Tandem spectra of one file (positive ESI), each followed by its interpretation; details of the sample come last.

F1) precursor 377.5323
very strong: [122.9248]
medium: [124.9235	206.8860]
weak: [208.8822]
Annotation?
Likely inorganic or metal-containing ion. RT = 0.2 min

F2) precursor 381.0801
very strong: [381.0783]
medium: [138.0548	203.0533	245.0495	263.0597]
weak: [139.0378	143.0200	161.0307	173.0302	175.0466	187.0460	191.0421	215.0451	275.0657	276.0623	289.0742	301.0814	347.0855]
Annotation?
No confident formula. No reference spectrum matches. RT = 0.3 min

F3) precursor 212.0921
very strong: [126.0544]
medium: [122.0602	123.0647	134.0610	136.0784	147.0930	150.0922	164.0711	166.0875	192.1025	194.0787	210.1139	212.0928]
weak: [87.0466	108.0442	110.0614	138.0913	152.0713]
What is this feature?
C10H14NO4+; most likely C10H13NO4 as [M+H]+. No structure assigned. RT = 0.5 min.
Peaks: 212.0928 = C10H14NO4+ (precursor); 166.0875 = C9H12NO2+ (CH2O2 lost); 164.0711 = C9H10NO2+ (CH4O2 lost); 152.0713 = C8H10NO2+ (C2H4O2 lost); 150.0922 = C9H12NO+ (CH2O3 lost); 138.0913 = C8H12NO+ (C2H2O3 lost); 134.0610 = C8H8NO+ (C2H6O3 lost); 126.0544 = C6H8NO2+ (C4H6O2 lost); 122.0602 = C7H8NO+ (C3H6O3 lost); 108.0442 = C6H6NO+

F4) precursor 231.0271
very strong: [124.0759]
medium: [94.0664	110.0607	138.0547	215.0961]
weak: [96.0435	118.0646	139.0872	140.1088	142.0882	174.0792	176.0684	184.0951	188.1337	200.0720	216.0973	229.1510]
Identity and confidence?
No confident formula. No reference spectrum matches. RT = 0.3 min

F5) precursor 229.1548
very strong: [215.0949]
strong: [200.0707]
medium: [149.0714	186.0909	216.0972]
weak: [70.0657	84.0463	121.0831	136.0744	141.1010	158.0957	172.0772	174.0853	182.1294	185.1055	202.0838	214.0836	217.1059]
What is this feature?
Low-mass fragments fit 70.0657 C4H8N+. No confident formula. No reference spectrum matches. RT = 0.8 min

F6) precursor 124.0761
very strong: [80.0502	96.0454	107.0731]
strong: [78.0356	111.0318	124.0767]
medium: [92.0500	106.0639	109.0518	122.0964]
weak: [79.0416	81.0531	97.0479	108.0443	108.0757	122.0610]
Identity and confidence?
Tentative composition C7H10NO+. The call may need more than this one scan. RT = 0.3 min.
Peaks: 124.0767 = C7H10NO+ (precursor); 109.0518 = C6H7NO+•; 108.0443 = C6H6NO+ (CH4 lost); 107.0731 = C7H9N+•; 96.0454 = C5H6NO+ (C2H4 lost); 92.0500 = C6H6N+ (CH4O lost); 80.0502 = C5H6N+ (C2H4O lost)

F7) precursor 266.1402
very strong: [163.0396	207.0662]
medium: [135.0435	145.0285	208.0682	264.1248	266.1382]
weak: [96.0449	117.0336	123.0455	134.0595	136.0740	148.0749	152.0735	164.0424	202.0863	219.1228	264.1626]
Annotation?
Tentatively Caffeoylcholine, C[N+](C)(C)CCOC(=O)C=Cc1ccc(O)c(O)c1 (C14H20NO4, [M]+). Class: Cinnamic acids and derivatives. RT = 0.9 min.
Peaks: 266.1382 = C14H20NO4+ (precursor); 207.0662 = C11H11O4+ (C3H9N lost); 202.0863 = C12H12NO2+ (C2H8O2 lost); 163.0396 = C9H7O3+; 148.0749 = C9H10NO+; 145.0285 = C9H5O2+; 135.0435 = C8H7O2+; 134.0595 = C8H8NO+; 117.0336 = C8H5O+; 96.0449 = C5H6NO+
Ranked candidates for C14H20NO4 [M]+: Caffeoylcholine, C[N+](C)(C)CCOC(=O)C=Cc1ccc(O)c(O)c1 (65%); not listed (35%)

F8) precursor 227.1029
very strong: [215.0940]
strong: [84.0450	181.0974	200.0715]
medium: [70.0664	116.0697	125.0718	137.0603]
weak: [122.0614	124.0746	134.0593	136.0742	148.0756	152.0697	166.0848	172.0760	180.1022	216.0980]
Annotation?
C10H15N2O4+; most likely C10H14N2O4 as [M+H]+. No structure assigned. Much of the strong signal is not assigned to this ion. RT = 0.5 min

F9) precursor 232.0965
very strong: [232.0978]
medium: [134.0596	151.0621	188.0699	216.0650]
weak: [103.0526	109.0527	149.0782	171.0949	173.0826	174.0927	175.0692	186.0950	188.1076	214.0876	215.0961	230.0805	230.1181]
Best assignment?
Tentative composition C13H14NO3+. RT = 1.3 min.
Peaks: 232.0978 = C13H14NO3+ (precursor); 216.0650 = C12H10NO3+ (CH4 lost); 214.0876 = C13H12NO2+ (H2O lost); 188.1076 = C12H14NO+ (CO2 lost); 188.0699 = C11H10NO2+ (C2H4O lost); 151.0621 = C8H9NO2+•; 134.0596 = C8H8NO+ (C5H6O2 lost); 109.0527 = C6H7NO+•

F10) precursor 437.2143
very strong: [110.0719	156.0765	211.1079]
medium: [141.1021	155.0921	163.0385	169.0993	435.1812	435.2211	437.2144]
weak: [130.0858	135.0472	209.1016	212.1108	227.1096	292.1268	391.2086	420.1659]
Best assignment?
C19H29N6O6+; most likely C19H28N6O6 as [M+H]+. No structure assigned. RT = 0.8 min.
Peaks: 437.2144 = C19H29N6O6+ (precursor); 391.2086 = C18H27N6O4+ (CH2O2 lost); 292.1268 = C9H18N5O6+; 211.1079 = C10H15N2O3+; 209.1016 = C8H17O6+; 163.0385 = C9H7O3+; 156.0765 = C6H10N3O2+; 155.0921 = C6H11N4O+; 141.1021 = C7H13N2O+; 130.0858 = C6H12NO2+; 110.0719 = C5H8N3+

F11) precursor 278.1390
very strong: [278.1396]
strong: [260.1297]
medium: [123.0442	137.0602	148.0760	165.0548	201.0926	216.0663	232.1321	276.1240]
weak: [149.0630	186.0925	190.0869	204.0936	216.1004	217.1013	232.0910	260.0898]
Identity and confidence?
Low-mass fragments fit 137.0602 C8H9O2+, 123.0442 C7H7O2+. No confident formula. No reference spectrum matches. RT = 0.5 min

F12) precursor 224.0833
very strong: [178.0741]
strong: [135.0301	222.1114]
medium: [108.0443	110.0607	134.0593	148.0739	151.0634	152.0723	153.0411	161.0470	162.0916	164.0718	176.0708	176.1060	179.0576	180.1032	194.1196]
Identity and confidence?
Low-mass fragments fit 110.0607 C6H8NO+. No confident formula. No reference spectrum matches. RT = 0.4 min

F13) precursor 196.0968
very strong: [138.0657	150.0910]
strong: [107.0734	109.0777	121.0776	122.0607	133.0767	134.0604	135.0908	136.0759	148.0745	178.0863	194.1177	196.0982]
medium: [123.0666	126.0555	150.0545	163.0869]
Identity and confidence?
C10H14NO3+; most likely C10H13NO3 as [M+H]+. No structure assigned. RT = 0.4 min

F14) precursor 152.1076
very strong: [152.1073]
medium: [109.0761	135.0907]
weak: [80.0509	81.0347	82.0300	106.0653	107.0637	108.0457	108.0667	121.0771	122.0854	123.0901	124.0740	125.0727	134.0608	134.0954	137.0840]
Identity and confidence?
Tentative composition C9H14NO+. RT = 1.4 min

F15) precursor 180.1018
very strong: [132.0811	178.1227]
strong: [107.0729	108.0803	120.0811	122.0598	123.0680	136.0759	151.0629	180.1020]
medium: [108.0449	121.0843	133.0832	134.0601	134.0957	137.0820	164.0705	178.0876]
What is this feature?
C10H14NO2+; most likely C10H13NO2 as [M+H]+. No structure assigned. Class: Pyridines and derivatives. RT = 0.5 min.
Peaks: 180.1020 = C10H14NO2+ (precursor); 164.0705 = C9H10NO2+ (CH4 lost); 151.0629 = C8H9NO2+•; 136.0759 = C8H10NO+ (C2H4O lost); 134.0957 = C9H12N+ (CH2O2 lost); 134.0601 = C8H8NO+ (C2H6O lost); 132.0811 = C9H10N+ (CH4O2 lost); 123.0680 = C7H9NO+•; 122.0598 = C7H8NO+ (C3H6O lost); 120.0811 = C8H10N+ (C2H4O2 lost); 108.0803 = C7H10N+ (C3H4O2 lost); 108.0449 = C6H6NO+ (C4H8O lost); 107.0729 = C7H9N+•
Ranked candidates for C10H13NO2 [M+H]+: 6-methyl-2-propylpyridine-3-carboxylic acid, CCCc1nc(C)ccc1C(=O)O (39%); not listed (61%)

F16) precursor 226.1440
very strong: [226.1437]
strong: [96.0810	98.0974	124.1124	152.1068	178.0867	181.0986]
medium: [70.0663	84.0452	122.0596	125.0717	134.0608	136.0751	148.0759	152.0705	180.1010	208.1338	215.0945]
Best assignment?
Composition C12H20NO3+; not identified further. RT = 0.5 min.
Peaks: 226.1437 = C12H20NO3+ (precursor); 208.1338 = C12H18NO2+ (H2O lost); 178.0867 = C10H12NO2+ (C2H8O lost); 152.1068 = C9H14NO+ (C3H6O2 lost); 152.0705 = C8H10NO2+ (C4H10O lost); 148.0759 = C9H10NO+ (C3H10O2 lost); 136.0751 = C8H10NO+ (C4H10O2 lost); 124.1124 = C8H14N+; 122.0596 = C7H8NO+; 98.0974 = C6H12N+; 96.0810 = C6H10N+; 84.0452 = C4H6NO+

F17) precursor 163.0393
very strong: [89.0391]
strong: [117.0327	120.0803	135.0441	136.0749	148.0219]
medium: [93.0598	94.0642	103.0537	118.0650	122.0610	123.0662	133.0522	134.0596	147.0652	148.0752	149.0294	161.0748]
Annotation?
Mass differences fit CO to 135.0441, CH2O2 to 117.0327, C2H2O3 to 89.0391. Low-mass fragments fit 103.0537 C8H7+, 89.0391 C7H5+. No confident formula. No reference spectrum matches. RT = 0.6 min

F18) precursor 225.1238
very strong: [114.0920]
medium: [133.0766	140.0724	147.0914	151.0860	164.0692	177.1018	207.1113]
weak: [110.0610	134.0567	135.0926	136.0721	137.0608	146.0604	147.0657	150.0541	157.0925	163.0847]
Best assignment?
C11H17N2O3+; most likely C11H16N2O3 as [M+H]+. No structure assigned. RT = 1.0 min.
Peaks: 177.1018 = C10H13N2O+ (CH4O2 lost); 151.0860 = C8H11N2O+ (C3H6O2 lost); 147.0914 = C9H11N2+ (C2H6O3 lost); 146.0604 = C9H8NO+ (C2H9NO2 lost); 137.0608 = C8H9O2+ (C3H8N2O lost); 135.0926 = C8H11N2+ (C3H6O3 lost); 133.0766 = C8H9N2+ (C3H8O3 lost); 114.0920 = C6H12NO+; 110.0610 = C6H8NO+

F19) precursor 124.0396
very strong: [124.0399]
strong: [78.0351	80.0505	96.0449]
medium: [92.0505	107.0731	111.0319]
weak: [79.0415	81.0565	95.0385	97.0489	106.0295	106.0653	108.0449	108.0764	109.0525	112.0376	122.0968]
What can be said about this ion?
[M+H]+ of C6H5NO2, probably nicotinic acid, O=C(O)c1cccnc1. RT = 0.3 min

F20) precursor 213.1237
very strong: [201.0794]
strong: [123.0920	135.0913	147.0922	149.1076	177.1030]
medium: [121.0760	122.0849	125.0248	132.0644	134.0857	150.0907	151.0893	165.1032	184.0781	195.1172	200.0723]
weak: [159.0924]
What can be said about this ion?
Tentative composition C10H17N2O3+. The call may need more than this one scan. RT = 0.9 min.
Peaks: 177.1030 = C10H13N2O+ (2 H2O lost); 165.1032 = C9H13N2O+ (CH4O2 lost); 159.0924 = C10H11N2+ (3 H2O lost); 150.0907 = C9H12NO+ (CH5NO2 lost); 149.1076 = C9H13N2+ (CH2O2 + H2O lost); 147.0922 = C9H11N2+ (CH6O3 lost); 135.0913 = C8H11N2+ (C2H6O3 lost); 123.0920 = C7H11N2+ (C3H6O3 lost); 122.0849 = C7H10N2+•; 121.0760 = C7H9N2+ (C3H8O3 lost)

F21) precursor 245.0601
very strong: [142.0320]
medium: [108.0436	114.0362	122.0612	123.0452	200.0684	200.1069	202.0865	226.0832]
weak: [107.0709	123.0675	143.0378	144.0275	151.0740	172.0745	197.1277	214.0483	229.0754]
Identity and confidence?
Tentative composition C9H13N2O4S+. A better scan would help confirm this. RT = 0.9 min.
Peaks: 142.0320 = C6H8NOS+; 123.0452 = C7H7O2+; 108.0436 = C6H6NO+

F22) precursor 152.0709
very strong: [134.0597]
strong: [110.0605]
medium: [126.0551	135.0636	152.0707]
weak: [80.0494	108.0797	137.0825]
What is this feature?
Tentative composition C8H10NO2+. The call may need more than this one scan. RT = 0.9 min.
Peaks: 152.0707 = C8H10NO2+ (precursor); 134.0597 = C8H8NO+ (H2O lost); 126.0551 = C6H8NO2+ (C2H2 lost); 110.0605 = C6H8NO+ (C2H2O lost); 80.0494 = C5H6N+ (C3H4O2 lost)

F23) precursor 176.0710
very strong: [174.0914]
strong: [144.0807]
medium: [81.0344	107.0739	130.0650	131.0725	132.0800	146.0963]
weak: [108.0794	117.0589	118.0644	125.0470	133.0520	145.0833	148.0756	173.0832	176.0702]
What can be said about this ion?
Tentative composition C10H10NO2+. RT = 0.6 min

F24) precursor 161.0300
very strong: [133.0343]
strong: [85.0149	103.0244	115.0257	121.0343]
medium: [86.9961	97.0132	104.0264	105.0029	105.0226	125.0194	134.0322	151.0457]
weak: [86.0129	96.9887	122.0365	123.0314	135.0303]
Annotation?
Likely magnesium adduct ion: MgC4H9O5+. RT = 0.2 min

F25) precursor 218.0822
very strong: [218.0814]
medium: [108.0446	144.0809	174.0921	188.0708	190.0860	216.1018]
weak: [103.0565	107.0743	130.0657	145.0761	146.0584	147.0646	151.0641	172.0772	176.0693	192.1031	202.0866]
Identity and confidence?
Tentative composition C12H12NO3+. The call may need more than this one scan. RT = 0.6 min

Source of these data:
Source given for the study: food fermentation metagenome
Acquired on: maXis
Preparation in this study: Standard ethanol extraction; C18 reversed-phase UHPLC; Bruker maXis Impact QTOF, positive mode data-dependent MS/MS.
Method: C18 UHPLC, positive mode, maXis Impact
Material: Coffee, iced, unsweetened, Starbucks
Extract: ethanol
Beverage type: coffee
Data set: GFOP - Food - Beverage - plate28 beverage
Tags: food, beverage, GFOP
